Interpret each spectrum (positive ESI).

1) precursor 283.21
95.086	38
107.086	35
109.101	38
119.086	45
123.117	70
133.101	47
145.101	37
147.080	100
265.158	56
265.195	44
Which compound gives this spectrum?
Low-mass fragments fit 123.117 C9H15+, 109.101 C8H13+, 107.086 C8H11+, 95.086 C7H11+. RT = 4.9 min

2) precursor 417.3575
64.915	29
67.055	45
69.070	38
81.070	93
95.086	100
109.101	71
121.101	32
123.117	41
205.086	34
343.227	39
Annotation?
Low-mass fragments fit 123.117 C9H15+, 109.101 C8H13+, 95.086 C7H11+, 81.070 C6H9+, 69.070 C5H9+, 67.055 C5H7+. RT = 5.5 min

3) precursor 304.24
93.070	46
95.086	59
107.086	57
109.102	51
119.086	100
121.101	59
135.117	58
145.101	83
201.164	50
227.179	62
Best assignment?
Low-mass fragments fit 145.101 C11H13+, 135.117 C10H15+, 119.086 C9H11+, 109.102 C8H13+, 107.086 C8H11+, 95.086 C7H11+, 93.070 C7H9+. RT = 5.5 min

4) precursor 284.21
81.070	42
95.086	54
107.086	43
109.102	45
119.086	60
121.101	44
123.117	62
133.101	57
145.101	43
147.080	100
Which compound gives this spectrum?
Low-mass fragments fit 145.101 C11H13+, 133.101 C10H13+, 123.117 C9H15+, 119.086 C9H11+, 109.102 C8H13+, 107.086 C8H11+, 95.086 C7H11+, 81.070 C6H9+. RT = 4.9 min

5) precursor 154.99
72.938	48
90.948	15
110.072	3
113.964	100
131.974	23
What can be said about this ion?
Likely inorganic or metal-containing ion. RT = 5.1 min

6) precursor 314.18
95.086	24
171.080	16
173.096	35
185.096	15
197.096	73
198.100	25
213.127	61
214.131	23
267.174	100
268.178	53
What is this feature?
Low-mass fragments fit 95.086 C7H11+. RT = 5.0 min

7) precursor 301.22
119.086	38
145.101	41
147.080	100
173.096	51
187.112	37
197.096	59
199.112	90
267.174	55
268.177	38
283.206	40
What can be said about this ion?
Unknown. RT = 5.2 min

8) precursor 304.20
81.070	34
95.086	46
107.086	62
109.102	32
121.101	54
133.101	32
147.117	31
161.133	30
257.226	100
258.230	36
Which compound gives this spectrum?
Best ion formula, uncertain: C19H27O3+. The selected precursor is its M+1 isotope peak. RT = 4.9 min

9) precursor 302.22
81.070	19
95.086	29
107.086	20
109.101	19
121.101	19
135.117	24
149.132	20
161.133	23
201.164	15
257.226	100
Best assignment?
Best ion formula, uncertain: C20H29O2+. The selected precursor is its M+1 isotope peak. RT = 4.9 min

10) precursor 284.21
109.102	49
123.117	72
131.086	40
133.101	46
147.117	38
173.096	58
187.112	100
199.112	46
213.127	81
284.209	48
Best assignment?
Low-mass fragments fit 147.117 C11H15+, 133.101 C10H13+, 131.086 C10H11+, 123.117 C9H15+, 109.102 C8H13+. RT = 5.4 min

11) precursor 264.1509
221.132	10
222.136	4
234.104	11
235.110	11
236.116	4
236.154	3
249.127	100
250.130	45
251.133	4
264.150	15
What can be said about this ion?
Reads as calcium adduct ion (CaC13H24N2O+). RT = 5.0 min

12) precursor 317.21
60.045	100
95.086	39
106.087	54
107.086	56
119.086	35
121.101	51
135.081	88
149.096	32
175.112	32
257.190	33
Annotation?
Low-mass fragments fit 149.096 C10H13O+, 135.081 C9H11O+, 119.086 C9H11+, 107.086 C8H11+, 106.087 C4H12NO2+, 95.086 C7H11+. RT = 5.1 min

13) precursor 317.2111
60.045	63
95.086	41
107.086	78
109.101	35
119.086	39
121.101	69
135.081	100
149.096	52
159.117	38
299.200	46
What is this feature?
Low-mass fragments fit 159.117 C12H15+, 149.096 C10H13O+, 135.081 C9H11O+, 119.086 C9H11+, 109.101 C8H13+, 107.086 C8H11+, 95.086 C7H11+. RT = 5.0 min

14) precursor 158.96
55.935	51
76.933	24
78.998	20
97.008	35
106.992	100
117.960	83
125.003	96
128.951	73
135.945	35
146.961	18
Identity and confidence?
Reads as calcium adduct ion (CaC4H2NO2Na+). RT = 5.1 min

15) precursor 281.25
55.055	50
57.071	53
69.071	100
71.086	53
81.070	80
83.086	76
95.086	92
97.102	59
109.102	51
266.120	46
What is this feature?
Low-mass fragments fit 83.086 C6H11+, 81.070 C6H9+, 69.071 C5H9+. RT = 5.2 min

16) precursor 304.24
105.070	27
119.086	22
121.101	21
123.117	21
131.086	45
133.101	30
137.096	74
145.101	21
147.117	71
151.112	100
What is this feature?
Low-mass fragments fit 151.112 C10H15O+, 147.117 C11H15+, 145.101 C11H13+, 137.096 C9H13O+, 133.101 C10H13+, 131.086 C10H11+, 123.117 C9H15+, 119.086 C9H11+, 105.070 C8H9+. RT = 5.1 min

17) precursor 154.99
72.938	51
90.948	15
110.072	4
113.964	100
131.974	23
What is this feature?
Likely inorganic or metal-containing ion. RT = 5.3 min

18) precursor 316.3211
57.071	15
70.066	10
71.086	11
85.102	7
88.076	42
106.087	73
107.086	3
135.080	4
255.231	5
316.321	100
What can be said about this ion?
Low-mass fragments fit 106.087 C4H12NO2+, 88.076 C4H10NO+, 85.102 C6H13+, 71.086 C5H11+, 70.066 C4H8N+. RT = 5.2 min

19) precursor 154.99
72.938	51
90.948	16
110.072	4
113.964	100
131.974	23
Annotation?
Likely inorganic or metal-containing ion. RT = 5.5 min

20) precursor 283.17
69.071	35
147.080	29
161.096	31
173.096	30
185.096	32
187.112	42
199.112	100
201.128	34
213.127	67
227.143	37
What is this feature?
Unassigned. RT = 5.2 min

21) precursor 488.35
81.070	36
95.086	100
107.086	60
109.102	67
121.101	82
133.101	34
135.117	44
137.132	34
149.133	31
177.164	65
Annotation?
Low-mass fragments fit 149.133 C11H17+, 137.132 C10H17+, 135.117 C10H15+, 133.101 C10H13+, 109.102 C8H13+, 107.086 C8H11+, 95.086 C7H11+, 81.070 C6H9+. RT = 5.2 min

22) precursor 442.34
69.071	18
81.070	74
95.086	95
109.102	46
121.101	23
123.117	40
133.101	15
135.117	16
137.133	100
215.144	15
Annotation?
Likely formula C29H44O3 ([M+H]+, ion C29H45O3+). The selected precursor is its M+1 isotope peak. RT = 5.2 min

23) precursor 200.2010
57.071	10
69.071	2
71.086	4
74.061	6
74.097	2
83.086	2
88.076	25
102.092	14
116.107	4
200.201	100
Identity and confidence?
Low-mass fragments fit 116.107 C6H14NO+, 102.092 C5H12NO+, 88.076 C4H10NO+, 83.086 C6H11+, 74.061 C3H8NO+, 69.071 C5H9+. RT = 5.4 min

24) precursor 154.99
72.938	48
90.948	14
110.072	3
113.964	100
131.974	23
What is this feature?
Likely inorganic or metal-containing ion. RT = 5.1 min

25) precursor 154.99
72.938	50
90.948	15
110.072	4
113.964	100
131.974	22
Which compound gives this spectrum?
Likely inorganic or metal-containing ion. RT = 5.3 min

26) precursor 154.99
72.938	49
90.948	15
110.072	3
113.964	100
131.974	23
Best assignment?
Likely inorganic or metal-containing ion. RT = 4.9 min

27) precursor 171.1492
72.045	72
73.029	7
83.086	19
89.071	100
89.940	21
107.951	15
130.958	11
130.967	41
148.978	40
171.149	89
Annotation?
Low-mass fragments fit 89.071 C3H9N2O+, 83.086 C6H11+, 72.045 C3H6NO+. RT = 5.1 min

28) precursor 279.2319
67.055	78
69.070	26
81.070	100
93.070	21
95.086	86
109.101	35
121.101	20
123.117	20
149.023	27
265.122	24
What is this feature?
Low-mass fragments fit 123.117 C9H15+, 109.101 C8H13+, 95.086 C7H11+, 93.070 C7H9+, 81.070 C6H9+, 69.070 C5H9+, 67.055 C5H7+. RT = 5.0 min

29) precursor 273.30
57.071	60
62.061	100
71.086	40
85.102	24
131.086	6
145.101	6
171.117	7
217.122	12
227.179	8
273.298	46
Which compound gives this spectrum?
Low-mass fragments fit 71.086 C5H11+. RT = 5.3 min

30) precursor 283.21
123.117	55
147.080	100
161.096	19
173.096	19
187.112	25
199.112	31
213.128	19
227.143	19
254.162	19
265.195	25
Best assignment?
Low-mass fragments fit 123.117 C9H15+. RT = 5.0 min

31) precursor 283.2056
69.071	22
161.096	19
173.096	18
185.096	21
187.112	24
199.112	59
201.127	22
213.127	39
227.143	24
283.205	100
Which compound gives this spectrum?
Low-mass fragments fit 173.096 C12H13O+. RT = 5.2 min

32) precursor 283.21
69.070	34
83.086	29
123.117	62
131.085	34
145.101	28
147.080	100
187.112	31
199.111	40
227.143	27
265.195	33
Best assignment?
Low-mass fragments fit 123.117 C9H15+, 83.086 C6H11+, 69.070 C5H9+. RT = 5.1 min

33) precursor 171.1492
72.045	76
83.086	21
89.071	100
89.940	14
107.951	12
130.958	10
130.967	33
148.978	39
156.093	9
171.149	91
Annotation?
Low-mass fragments fit 89.071 C3H9N2O+, 83.086 C6H11+, 72.045 C3H6NO+. RT = 5.3 min

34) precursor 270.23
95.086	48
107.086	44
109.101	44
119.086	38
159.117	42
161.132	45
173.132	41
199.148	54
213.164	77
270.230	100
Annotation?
No confident match or formula. RT = 5.3 min

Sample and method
Sample origin: Euphorbiaceae
MS platform: Q-Exactive Plus
Preparation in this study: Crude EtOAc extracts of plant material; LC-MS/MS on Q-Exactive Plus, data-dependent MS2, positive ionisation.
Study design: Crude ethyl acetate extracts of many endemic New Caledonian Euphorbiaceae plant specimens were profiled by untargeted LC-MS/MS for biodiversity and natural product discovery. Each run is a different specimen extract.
Extract: ethyl acetate
Setting: New Caledonia
Material: plant crude extract
Method: Q-Exactive Plus, ddMS2, positive mode
Project: New Caledonian Euphorbiaceae part2
MassIVE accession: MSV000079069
